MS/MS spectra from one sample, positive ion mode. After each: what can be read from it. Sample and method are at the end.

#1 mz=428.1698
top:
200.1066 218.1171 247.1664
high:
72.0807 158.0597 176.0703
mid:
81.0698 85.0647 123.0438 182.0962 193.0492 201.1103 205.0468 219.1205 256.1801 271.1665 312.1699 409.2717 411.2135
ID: Fragments: 218.1171 C13H16NO2+, 200.1066 C13H14NO+. Likely formula C23H25NO7 ([M+H]+, ion C23H26NO7+). (p = 0.80). Observed at 5.0 min.
Chance of each structure for C23H25NO7 [M+H]+: CC1CCCC(Nc2ccccc2C(=O)O)CC(=O)c2c(O)cc(O)cc2CC(=O)O1 (in silico) (0.18); none of these (0.82)

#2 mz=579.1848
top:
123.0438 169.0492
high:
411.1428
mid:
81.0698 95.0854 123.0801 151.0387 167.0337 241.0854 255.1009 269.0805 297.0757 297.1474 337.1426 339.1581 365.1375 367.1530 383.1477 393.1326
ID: Tentative composition C31H31O11+. (p = 0.78). Observed at 4.9 min.

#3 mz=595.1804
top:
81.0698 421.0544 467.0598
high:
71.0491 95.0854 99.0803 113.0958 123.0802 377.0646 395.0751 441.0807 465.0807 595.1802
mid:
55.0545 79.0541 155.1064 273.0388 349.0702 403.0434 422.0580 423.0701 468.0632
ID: Low-mass fragments fit 123.0802 C8H11O+, 113.0958 C7H13O+, 99.0803 C6H11O+, 95.0854 C7H11+, 81.0698 C6H9+, 79.0541 C6H7+, 71.0491 C4H7O+, 55.0545 C4H7+. Formula candidates: C31H31O12+ (94% of fragment height). Top candidate: [M+H]+ of C31H30O12. Observed at 5.0 min.

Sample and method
Source: Alternaria
Mass spectrometer: Q Exactive
This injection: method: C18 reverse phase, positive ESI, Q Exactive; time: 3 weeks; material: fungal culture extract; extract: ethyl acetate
Title: Chemical and Genetic Fungal Diversity
